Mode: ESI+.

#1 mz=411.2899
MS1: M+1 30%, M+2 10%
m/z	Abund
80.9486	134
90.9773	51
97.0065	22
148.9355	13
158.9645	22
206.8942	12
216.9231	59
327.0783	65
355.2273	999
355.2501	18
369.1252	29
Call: Candidate ion formulas, none certain: C27H39O3+, score 0.52. Mass differences fit C4H8 to 355.2273. Elutes at 307 s. Collision energy 27.5.

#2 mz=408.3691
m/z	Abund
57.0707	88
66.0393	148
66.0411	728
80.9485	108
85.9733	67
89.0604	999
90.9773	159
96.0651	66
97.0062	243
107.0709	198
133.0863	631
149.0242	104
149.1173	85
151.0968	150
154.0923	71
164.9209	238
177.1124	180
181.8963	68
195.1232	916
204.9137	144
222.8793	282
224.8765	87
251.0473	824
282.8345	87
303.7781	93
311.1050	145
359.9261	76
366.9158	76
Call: Ion formula probably C22H50NO5+. The spectrum may be mixed. Elutes at 305 s. Collision energy 27.5.

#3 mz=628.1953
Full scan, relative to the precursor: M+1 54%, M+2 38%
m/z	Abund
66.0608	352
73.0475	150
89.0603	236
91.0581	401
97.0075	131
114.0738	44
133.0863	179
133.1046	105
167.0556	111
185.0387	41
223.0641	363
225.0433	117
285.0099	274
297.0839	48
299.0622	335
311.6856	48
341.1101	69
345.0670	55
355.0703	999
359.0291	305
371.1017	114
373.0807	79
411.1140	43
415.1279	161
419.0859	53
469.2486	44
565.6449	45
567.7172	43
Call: Reads as siloxane background ion. Elutes at 310 s. Collision energy 27.5.

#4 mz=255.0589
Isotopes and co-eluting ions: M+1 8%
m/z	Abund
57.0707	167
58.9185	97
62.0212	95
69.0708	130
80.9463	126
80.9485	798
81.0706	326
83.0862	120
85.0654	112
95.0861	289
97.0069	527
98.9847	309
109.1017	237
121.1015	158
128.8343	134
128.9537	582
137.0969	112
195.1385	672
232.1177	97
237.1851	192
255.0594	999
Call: Unassigned. Elutes at 305 s. Collision energy 27.5.

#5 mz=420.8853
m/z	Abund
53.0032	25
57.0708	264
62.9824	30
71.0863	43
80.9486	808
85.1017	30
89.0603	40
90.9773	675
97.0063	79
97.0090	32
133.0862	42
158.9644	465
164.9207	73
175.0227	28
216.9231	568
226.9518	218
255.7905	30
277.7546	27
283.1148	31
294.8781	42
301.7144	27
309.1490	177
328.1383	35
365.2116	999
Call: Reads as inorganic or metal-containing ion. The spectrum may be mixed. Elutes at 310 s. Collision energy 27.5.

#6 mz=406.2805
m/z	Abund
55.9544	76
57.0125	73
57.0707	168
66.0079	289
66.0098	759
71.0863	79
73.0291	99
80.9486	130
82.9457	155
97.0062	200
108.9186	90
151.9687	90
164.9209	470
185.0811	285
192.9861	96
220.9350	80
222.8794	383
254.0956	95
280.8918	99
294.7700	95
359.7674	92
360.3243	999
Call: By mass alone: 73.0291 C3H5O2+, 71.0863 C5H11+. The spectrum may be mixed. Elutes at 310 s. Collision energy 27.5.

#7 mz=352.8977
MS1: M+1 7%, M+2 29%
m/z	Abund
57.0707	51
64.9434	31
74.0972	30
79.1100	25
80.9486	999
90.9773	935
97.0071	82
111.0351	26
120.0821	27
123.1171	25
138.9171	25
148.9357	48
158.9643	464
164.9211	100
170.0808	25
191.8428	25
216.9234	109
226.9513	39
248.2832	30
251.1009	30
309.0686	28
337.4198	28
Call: Reads as inorganic or metal-containing ion. Elutes at 308 s. Collision energy 27.5.

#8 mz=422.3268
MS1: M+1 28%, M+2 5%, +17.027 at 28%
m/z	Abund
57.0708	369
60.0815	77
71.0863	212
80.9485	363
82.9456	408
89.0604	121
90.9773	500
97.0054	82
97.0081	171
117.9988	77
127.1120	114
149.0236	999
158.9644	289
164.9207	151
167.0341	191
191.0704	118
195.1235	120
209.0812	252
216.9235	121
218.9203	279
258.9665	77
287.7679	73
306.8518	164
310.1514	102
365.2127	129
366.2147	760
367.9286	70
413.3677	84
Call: C25H44NO4+; most likely C25H40O4 as [M+NH4]+. No structure assigned. Elutes at 308 s. Collision energy 27.5.

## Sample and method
Sample origin: Homo sapiens
Instrument: Thermo Q Exactive Orbitrap
Run details: treatment: adipogenic differentiation cocktail; strain: TERT-hWA; extract: hexane phase; time: day 6; material: Adipocyte spheroids; method: hexane phase; reversed phase C18; positive mode
Project: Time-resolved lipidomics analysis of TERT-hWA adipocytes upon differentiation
